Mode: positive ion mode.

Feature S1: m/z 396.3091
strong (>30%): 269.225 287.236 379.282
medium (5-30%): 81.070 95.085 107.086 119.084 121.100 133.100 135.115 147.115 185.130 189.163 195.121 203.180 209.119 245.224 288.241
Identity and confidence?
Likely the lipid MG 20:4 (C23H38O4, [M+NH4]+). Estimated probability 0.75. Observed at 547 s.
Annotated peaks: 81.070 = C6H9+; 95.085 = C7H11+; 107.086 = C8H11+; 119.084 = C9H11+; 121.100 = C9H13+; 133.100 = C10H13+; 135.115 = C10H15+; 147.115 = C11H15+; 185.130 = C14H17+; 189.163 = C14H21+; 203.180 = C15H23+; 245.224 = C18H29+; 269.225 = C20H29+; 287.236 = C20H31O+; 379.282 = C23H39O4+

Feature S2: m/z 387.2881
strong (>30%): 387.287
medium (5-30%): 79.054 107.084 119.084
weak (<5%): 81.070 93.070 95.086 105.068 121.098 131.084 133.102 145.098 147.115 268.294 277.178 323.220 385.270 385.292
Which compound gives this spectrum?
Tentative composition C25H39O3+. Estimated probability 0.57. Observed at 554 s.
Annotated peaks: 79.054 = C6H7+; 81.070 = C6H9+; 93.070 = C7H9+; 95.086 = C7H11+; 105.068 = C8H9+; 107.084 = C8H11+; 119.084 = C9H11+; 131.084 = C10H11+; 133.102 = C10H13+; 147.115 = C11H15+; 277.178 = C17H25O3+; 387.287 = C25H39O3+ precursor

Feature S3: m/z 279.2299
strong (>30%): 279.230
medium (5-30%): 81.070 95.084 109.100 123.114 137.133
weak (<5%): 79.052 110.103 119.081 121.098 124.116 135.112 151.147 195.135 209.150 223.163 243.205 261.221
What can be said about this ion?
Likely the lipid FA 18:3 (C18H30O2, [M+H]+). Estimated probability 0.80. Observed at 555 s.
Annotated peaks: 79.052 = C6H7+; 81.070 = C6H9+; 95.084 = C7H11+; 109.100 = C8H13+; 137.133 = C10H17+; 151.147 = C11H19+; 195.135 = C12H19O2+; 209.150 = C13H21O2+; 261.221 = C18H29O+; 279.230 = C18H31O2+ precursor

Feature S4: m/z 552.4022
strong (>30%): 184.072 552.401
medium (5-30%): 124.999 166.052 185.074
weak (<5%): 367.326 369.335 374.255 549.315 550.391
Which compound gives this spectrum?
C28H59NO7P+; most likely C28H58NO7P as [M+H]+. No structure assigned. Class: Glycerophospholipids. Estimated probability 0.96. Observed at 556 s.
Annotated peaks: 124.999 = C2H6O4P+; 184.072 = C5H15NO4P+; 552.401 = C28H59NO7P+ precursor

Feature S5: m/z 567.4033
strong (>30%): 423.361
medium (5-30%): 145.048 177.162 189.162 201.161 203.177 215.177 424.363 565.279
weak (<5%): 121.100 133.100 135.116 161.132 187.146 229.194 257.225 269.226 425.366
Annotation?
Tentative composition C36H55O5+. Class: Prenol lipids. Estimated probability 0.88. Observed at 556 s.
Annotated peaks: 121.100 = C9H13+; 133.100 = C10H13+; 135.116 = C10H15+; 145.048 = C6H9O4+; 161.132 = C12H17+; 177.162 = C13H21+; 187.146 = C14H19+; 189.162 = C14H21+; 201.161 = C15H21+; 203.177 = C15H23+; 215.177 = C16H23+; 269.226 = C20H29+; 423.361 = C30H47O+
Chance of each structure for C36H56O6 [M+H-H2O]+: CC1=C(O)C(=O)CC(OC2CC(C)(C)CC3C4=CCC5C6(C)CCC(O)C(C)(CO)C6CCC5(C)C4(C)CCC23C)O1, p=14%; not listed, p=86%

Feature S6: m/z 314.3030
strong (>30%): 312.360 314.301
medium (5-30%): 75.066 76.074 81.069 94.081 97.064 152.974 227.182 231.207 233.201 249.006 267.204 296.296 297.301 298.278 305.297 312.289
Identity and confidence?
Tentative composition C19H40NO2+. Observed at 557 s.

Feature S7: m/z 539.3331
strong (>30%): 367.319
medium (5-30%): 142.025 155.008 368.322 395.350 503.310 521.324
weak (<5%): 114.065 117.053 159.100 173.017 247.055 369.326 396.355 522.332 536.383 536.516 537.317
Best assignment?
A weak lead: LPG 20:1, C26H51O9P, [M+H]+. Estimated probability 0.63. Observed at 557 s.
Annotated peaks: 155.008 = C3H8O5P+; 367.319 = C23H43O3+; 395.350 = C25H47O3+; 503.310 = C26H48O7P+; 521.324 = C26H50O8P+

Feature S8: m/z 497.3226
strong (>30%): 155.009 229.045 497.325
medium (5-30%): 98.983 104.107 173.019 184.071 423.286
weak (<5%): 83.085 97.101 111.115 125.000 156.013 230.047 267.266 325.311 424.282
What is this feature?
Likely the lipid LPG O-18:1 (C24H49O8P, [M+H]+). Estimated probability 0.90. Observed at 560 s.
Annotated peaks: 97.101 = C7H13+; 98.983 = H4O4P+; 111.115 = C8H15+; 155.009 = C3H8O5P+; 173.019 = C3H10O6P+; 229.045 = C6H14O7P+; 423.286 = C21H44O6P+; 497.325 = C24H50O8P+ precursor

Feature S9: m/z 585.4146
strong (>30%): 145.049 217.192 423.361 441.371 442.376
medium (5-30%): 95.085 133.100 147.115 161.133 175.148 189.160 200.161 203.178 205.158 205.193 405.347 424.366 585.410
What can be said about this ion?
Tentative composition C36H57O6+. Estimated probability 0.86. Observed at 561 s.
Annotated peaks: 95.085 = C7H11+; 133.100 = C10H13+; 145.049 = C6H9O4+; 147.115 = C11H15+; 175.148 = C13H19+; 189.160 = C14H21+; 203.178 = C15H23+; 205.158 = C14H21O+; 205.193 = C15H25+; 217.192 = C16H25+; 405.347 = C30H45+; 423.361 = C30H47O+; 441.371 = C30H49O2+; 585.410 = C36H57O6+ precursor

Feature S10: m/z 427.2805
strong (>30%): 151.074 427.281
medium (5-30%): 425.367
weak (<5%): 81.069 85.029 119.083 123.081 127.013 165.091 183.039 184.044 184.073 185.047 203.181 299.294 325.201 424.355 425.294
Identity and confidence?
Tentative composition C25H40NaO4+. Another ion of the same compound would help confirm this. Estimated probability 0.81. Observed at 561 s.
Annotated peaks: 81.069 = C6H9+; 123.081 = C8H11O+; 127.013 = C7H4NaO+; 151.074 = C9H11O2+; 165.091 = C10H13O2+; 183.039 = C10H8NaO2+; 427.281 = C25H40NaO4+ precursor

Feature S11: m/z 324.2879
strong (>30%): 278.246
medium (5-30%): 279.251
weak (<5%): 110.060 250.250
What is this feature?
Tentative composition C20H38NO2+. Estimated probability 0.54. Observed at 562 s.
Annotated peaks: 250.250 = C17H32N+; 278.246 = C18H32NO+
Chance of each structure for C20H37NO2 [M+H]+: ethyl 17-cyanoheptadecanoate, CCOC(=O)CCCCCCCCCCCCCCCCC#N, p=10%; not listed, p=90%

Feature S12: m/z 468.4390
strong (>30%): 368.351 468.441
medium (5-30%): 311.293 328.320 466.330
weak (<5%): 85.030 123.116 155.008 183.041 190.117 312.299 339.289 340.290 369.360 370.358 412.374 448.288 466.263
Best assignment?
Tentatively CCCCCCCCCCCCCCCCCC(=O)OCCN1C(C)(C)CC(O)CC1(C)C or a related isomer (C29H57NO3, [M+H]+). Estimated probability 0.69. Observed at 563 s.
Annotated peaks: 123.116 = C9H15+; 311.293 = C20H39O2+; 328.320 = C20H42NO2+; 339.289 = C21H39O3+; 368.351 = C23H46NO2+; 412.374 = C25H50NO3+; 468.441 = C29H58NO3+ precursor
Chance of each structure for C29H57NO3 [M+H]+: CCCCCCCCCCCCCCCCCC(=O)OCCN1C(C)(C)CC(O)CC1(C)C, p=69%; not listed, p=31%

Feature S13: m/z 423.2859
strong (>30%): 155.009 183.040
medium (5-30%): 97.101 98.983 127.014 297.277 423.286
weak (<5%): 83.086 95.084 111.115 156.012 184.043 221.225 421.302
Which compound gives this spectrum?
Tentative composition C21H44O6P+. A better scan would help confirm this. Estimated probability 0.75. Observed at 565 s.
Annotated peaks: 83.086 = C6H11+; 97.101 = C7H13+; 98.983 = H4O4P+; 127.014 = C2H8O4P+; 155.009 = C3H8O5P+; 183.040 = C5H12O5P+; 297.277 = C19H37O2+; 423.286 = C21H44O6P+ precursor

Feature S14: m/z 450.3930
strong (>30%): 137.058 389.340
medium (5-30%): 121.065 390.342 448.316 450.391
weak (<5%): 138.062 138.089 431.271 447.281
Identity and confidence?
Tentative composition C28H52NO3+. A better scan would help confirm this. Estimated probability 0.77. Observed at 565 s.
Annotated peaks: 121.065 = C8H9O+; 137.058 = C8H9O2+; 389.340 = C26H45O2+; 450.391 = C28H52NO3+ precursor

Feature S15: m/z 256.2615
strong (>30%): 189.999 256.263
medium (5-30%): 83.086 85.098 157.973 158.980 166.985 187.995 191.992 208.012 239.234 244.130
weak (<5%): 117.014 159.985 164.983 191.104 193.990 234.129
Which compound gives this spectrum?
Tentative composition C16H34NO+. A better scan would help confirm this. Observed at 565 s.

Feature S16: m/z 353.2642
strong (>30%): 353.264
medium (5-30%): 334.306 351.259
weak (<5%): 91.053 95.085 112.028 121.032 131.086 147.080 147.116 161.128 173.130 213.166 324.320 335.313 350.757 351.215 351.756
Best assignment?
Tentative composition C21H37O4+. A better scan would help confirm this. Observed at 569 s.

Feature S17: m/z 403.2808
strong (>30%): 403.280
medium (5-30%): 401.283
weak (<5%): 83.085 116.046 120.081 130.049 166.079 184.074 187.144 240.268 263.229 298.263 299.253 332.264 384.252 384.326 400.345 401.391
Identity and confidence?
Tentative composition C23H40NaO4+. Another ion of the same compound would help confirm this. Observed at 573 s.

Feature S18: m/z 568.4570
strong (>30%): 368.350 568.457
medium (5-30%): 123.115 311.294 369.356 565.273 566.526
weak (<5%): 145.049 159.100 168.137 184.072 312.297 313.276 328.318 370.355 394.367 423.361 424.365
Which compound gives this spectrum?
C33H62NO6+; most likely C33H61NO6 as [M+H]+. No structure assigned. Estimated probability 0.86. Observed at 573 s.
Annotated peaks: 123.115 = C9H15+; 311.294 = C20H39O2+; 368.350 = C23H46NO2+; 394.367 = C25H48NO2+; 423.361 = C30H47O+; 568.457 = C33H62NO6+ precursor
Chance of each structure for C33H61NO6 [M+H]+: CCCCCCCCCCCCCCCCCC(=O)OCCN1C(C)(C)CC(OC(=O)CCC(=O)O)CC1(C)C (in silico), p=22%; not listed, p=78%

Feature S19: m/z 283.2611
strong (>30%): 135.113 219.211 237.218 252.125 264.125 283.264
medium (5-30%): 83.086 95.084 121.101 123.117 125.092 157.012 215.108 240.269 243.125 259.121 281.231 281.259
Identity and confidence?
Tentative composition C18H35O2+. Some main peaks are unassigned, so the spectrum may be mixed. Observed at 574 s.

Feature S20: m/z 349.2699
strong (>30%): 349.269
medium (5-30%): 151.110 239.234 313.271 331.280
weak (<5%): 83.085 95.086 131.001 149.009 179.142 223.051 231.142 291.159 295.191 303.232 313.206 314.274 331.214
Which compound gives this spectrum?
Tentative composition C20H38NaO3+. Another ion of the same compound would help confirm this. Estimated probability 0.86. Observed at 576 s.
Annotated peaks: 83.085 = C6H11+; 95.086 = C7H11+; 151.110 = C10H15O+; 179.142 = C12H19O+; 239.234 = C16H31O+; 313.271 = C19H37O3+; 349.269 = C20H38NaO3+ precursor

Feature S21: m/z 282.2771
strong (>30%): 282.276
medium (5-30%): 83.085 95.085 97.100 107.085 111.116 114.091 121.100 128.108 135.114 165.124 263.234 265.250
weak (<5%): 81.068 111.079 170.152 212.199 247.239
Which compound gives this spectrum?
A weak lead: FA 18:1 amide, C18H35NO, [M+H]+. Estimated probability 0.55. Observed at 580 s.
Annotated peaks: 81.068 = C6H9+; 83.085 = C6H11+; 95.085 = C7H11+; 97.100 = C7H13+; 107.085 = C8H11+; 111.079 = C7H11O+; 111.116 = C8H15+; 114.091 = C6H12NO+; 121.100 = C9H13+; 135.114 = C10H15+; 170.152 = C10H20NO+; 212.199 = C13H26NO+; 247.239 = C18H31+; 265.250 = C18H33O+; 282.276 = C18H36NO+ precursor

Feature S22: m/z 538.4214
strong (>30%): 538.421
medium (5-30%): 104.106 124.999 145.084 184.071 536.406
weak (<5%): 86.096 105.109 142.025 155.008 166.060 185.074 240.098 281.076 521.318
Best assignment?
A weak lead: LPC O-20:0, C28H60NO6P, [M+H]+. Estimated probability 0.67. Observed at 586 s.
Annotated peaks: 86.096 = C5H12N+; 104.106 = C5H14NO+; 124.999 = C2H6O4P+; 145.084 = C7H13O3+; 166.060 = C5H13NO3P+; 184.071 = C5H15NO4P+; 538.421 = C28H61NO6P+ precursor

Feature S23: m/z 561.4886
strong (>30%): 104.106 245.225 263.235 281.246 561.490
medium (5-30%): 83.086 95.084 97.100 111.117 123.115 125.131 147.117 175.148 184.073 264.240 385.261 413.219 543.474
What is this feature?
Losses from the precursor: H2O to 543.474. By mass alone: 125.131 C9H17+, 111.117 C8H15+, 104.106 C5H14NO+, 97.100 C7H13+, 83.086 C6H11+. Often a marker: 104.106 (choline); isomers are possible. Observed at 589 s.

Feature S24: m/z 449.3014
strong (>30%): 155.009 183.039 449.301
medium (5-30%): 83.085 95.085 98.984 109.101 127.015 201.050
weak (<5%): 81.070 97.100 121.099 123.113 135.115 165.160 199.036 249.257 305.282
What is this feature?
Tentative composition C23H46O6P+. Estimated probability 0.58. Observed at 593 s.
Annotated peaks: 81.070 = C6H9+; 83.085 = C6H11+; 95.085 = C7H11+; 97.100 = C7H13+; 98.984 = H4O4P+; 109.101 = C8H13+; 127.015 = C2H8O4P+; 155.009 = C3H8O5P+; 183.039 = C5H12O5P+; 201.050 = C5H14O6P+; 449.301 = C23H46O6P+ precursor
Chance of each structure for C23H45O6P [M+H]+: CCCCCC=CCC=CCCCCCCCCOCC(O)COP(=O)(O)OCC (in silico), p=10%; CCCCCCCCC=CCCCCCCCC1OCC(COP(=O)(OC)OC)O1, p=5%; not listed, p=85%

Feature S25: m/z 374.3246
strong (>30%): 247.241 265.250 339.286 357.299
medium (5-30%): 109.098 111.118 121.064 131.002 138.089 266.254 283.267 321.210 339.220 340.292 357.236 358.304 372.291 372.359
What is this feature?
Likely the lipid MG 18:1 (C21H40O4, [M+NH4]+). Estimated probability 0.90. Observed at 593 s.
Annotated peaks: 121.064 = C8H9O+; 247.241 = C18H31+; 265.250 = C18H33O+; 339.286 = C21H39O3+; 357.299 = C21H41O4+

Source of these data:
Source: Mus musculus
Acquired on: maXis
Preparation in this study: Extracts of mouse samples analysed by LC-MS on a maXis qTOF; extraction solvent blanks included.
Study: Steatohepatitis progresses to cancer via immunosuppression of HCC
